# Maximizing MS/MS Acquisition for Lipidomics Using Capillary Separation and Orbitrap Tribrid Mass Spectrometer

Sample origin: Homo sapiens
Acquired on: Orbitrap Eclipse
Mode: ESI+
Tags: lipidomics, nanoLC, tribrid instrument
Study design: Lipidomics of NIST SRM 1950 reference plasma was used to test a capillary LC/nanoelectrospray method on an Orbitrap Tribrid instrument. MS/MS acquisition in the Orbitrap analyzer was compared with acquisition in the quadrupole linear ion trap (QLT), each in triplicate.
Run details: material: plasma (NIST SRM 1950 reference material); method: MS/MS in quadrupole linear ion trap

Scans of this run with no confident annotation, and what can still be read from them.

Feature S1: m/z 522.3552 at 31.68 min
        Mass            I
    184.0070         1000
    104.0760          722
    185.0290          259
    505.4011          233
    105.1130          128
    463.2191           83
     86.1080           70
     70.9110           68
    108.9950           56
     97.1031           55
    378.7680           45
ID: Ion formula probably C26H53NO7P+.

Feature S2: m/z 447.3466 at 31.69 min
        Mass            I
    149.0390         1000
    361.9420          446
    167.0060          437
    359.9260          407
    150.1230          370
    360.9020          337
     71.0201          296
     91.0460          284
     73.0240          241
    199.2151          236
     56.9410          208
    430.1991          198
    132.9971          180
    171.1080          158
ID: Ion formula probably C28H47O4+. Some main peaks are unassigned, so the spectrum may be mixed.

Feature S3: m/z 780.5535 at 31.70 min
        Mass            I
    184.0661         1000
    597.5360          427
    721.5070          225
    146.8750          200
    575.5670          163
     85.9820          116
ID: Ion formula probably C42H80NNaO8P+. Another ion of the same compound would help confirm this.

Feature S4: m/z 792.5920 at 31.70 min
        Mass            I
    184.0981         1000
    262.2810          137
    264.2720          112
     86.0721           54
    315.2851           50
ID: Ion formula probably C46H83NO7P+. A better scan would help confirm this.

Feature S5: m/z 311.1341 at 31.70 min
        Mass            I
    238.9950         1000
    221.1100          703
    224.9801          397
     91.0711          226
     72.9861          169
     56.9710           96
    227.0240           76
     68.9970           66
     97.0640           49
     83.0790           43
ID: Likely siloxane background ion. A better scan would help confirm this.

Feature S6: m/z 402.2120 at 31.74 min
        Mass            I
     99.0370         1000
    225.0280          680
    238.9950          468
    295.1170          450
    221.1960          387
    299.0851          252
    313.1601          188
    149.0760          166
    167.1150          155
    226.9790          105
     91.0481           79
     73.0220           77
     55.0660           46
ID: Likely siloxane background ion. A better scan would help confirm this.

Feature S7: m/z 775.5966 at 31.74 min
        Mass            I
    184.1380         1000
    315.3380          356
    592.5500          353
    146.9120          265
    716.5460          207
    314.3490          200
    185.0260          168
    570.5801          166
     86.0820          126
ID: Ion formula probably C42H84N2O8P+.

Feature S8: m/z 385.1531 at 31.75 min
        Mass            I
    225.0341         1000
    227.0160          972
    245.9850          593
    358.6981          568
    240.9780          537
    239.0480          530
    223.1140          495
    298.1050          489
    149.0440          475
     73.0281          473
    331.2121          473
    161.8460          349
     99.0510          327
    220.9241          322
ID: No confident match or formula.

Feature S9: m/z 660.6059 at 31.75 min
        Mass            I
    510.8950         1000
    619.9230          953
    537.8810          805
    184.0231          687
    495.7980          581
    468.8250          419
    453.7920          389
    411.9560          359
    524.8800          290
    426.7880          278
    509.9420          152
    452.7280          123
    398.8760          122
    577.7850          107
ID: Likely inorganic or metal-containing ion.

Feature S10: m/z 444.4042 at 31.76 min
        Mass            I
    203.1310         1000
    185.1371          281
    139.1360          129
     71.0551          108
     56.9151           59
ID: Ion formula C26H54NO4+; adduct and structure open. A better scan would help confirm this.

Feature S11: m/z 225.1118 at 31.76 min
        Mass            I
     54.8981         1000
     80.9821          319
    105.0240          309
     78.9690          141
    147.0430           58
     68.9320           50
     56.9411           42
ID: Ion formula C12H17O4+; adduct and structure open. A better scan would help confirm this. Some main peaks are unassigned, so the spectrum may be mixed.

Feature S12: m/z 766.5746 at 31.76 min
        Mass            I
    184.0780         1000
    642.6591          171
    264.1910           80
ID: Ion formula probably C44H81NO7P+. Some main peaks are unassigned, so the spectrum may be mixed.

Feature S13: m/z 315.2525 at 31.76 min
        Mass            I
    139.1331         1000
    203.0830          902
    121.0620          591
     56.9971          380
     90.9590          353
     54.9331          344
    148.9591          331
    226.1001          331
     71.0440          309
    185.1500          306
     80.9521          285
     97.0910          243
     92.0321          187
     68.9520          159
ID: Ion formula probably C18H35O4+. A better scan would help confirm this. Some main peaks are unassigned, so the spectrum may be mixed.

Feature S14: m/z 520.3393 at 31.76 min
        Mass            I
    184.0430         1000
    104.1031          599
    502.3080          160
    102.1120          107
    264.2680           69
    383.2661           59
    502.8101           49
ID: Ion formula probably C26H51NO7P+.
Assigned peaks: 264.2680 C18H34N+

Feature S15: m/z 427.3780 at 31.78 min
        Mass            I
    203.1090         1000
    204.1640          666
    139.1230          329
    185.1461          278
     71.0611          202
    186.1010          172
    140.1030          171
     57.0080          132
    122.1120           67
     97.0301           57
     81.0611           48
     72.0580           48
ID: Ion formula probably C26H51O4+. A better scan would help confirm this. Some main peaks are unassigned, so the spectrum may be mixed.

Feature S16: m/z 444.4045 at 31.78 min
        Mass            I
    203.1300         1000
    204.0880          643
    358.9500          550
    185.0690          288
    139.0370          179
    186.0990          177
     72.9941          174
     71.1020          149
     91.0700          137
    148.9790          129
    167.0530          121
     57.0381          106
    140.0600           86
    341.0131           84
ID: Ion formula probably C26H54NO4+. Some main peaks are unassigned, so the spectrum may be mixed.

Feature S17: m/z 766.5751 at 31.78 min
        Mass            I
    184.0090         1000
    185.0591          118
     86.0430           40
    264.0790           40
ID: Ion formula probably C44H81NO7P+.

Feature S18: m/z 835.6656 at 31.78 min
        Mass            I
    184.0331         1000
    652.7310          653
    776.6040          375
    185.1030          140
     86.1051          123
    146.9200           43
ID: Ion formula C47H93N2NaO6P+; adduct and structure open. A better scan would help confirm this.

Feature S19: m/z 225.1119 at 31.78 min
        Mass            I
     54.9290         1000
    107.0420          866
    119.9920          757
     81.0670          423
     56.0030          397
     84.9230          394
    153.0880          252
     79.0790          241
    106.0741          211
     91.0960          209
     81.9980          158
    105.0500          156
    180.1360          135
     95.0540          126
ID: Ion formula C12H17O4+; adduct and structure open. A better scan would help confirm this. Some main peaks are unassigned, so the spectrum may be mixed.

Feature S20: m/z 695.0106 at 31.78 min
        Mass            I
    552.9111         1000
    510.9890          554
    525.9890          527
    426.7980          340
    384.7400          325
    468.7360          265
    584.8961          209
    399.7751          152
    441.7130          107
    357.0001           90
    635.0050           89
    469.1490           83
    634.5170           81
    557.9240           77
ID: Ion formula probably C22H25BrKN8O7S2+.
Assigned peaks: 469.1490 C18H25N6O7S+; 525.9890 C15H18BrKN7O5S+; 557.9240 C14H14BrKN7O6S2+; 635.0050 C20H21BrKN8O7S+

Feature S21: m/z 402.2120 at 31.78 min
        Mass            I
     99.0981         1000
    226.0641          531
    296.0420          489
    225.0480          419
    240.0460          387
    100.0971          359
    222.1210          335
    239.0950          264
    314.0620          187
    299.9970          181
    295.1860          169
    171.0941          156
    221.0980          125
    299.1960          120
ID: Likely siloxane background ion. A better scan would help confirm this.

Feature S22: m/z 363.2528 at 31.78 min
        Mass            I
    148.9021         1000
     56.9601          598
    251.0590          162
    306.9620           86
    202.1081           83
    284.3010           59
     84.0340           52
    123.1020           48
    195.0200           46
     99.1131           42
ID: Ion formula probably C22H35O4+. Some main peaks are unassigned, so the spectrum may be mixed.

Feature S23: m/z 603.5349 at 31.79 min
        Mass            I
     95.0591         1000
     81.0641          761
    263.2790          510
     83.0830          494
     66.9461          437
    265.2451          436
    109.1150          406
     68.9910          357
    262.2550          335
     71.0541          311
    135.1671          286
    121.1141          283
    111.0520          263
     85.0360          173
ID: Ion formula probably C39H71O4+.

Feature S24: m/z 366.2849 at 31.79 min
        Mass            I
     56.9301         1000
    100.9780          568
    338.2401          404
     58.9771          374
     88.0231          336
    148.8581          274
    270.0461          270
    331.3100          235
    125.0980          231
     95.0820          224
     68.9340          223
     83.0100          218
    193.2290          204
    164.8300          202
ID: Not annotated.

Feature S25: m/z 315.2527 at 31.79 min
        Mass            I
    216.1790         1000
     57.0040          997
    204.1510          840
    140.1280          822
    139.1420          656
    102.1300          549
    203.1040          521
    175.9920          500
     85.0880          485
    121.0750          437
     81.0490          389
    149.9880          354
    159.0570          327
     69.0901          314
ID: Ion formula C18H35O4+; adduct and structure open. A better scan would help confirm this. Some main peaks are unassigned, so the spectrum may be mixed.

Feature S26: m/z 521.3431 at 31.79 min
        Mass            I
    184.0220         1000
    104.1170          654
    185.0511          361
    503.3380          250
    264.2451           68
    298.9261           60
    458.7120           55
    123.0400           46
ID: Ion formula probably C26H51NO7P+. The selected precursor is its M+1 isotope peak.

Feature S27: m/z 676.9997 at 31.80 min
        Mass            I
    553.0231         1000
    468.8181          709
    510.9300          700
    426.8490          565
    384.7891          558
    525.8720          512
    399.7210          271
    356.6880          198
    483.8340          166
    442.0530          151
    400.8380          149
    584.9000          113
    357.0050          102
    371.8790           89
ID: Likely inorganic or metal-containing ion.

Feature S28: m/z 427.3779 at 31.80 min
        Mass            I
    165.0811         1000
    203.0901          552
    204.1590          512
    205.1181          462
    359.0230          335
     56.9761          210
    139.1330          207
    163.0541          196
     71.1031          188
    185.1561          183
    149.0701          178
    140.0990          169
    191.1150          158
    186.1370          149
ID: Ion formula C26H51O4+; adduct and structure open. A better scan would help confirm this. Some main peaks are unassigned, so the spectrum may be mixed.

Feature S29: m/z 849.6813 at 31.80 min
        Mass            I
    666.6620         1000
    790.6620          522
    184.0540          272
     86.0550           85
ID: Lipid SM 43:2;O2 (C48H95N2O6P, [M+Na]+); chains and positions are not fixed. A better scan would help confirm this.
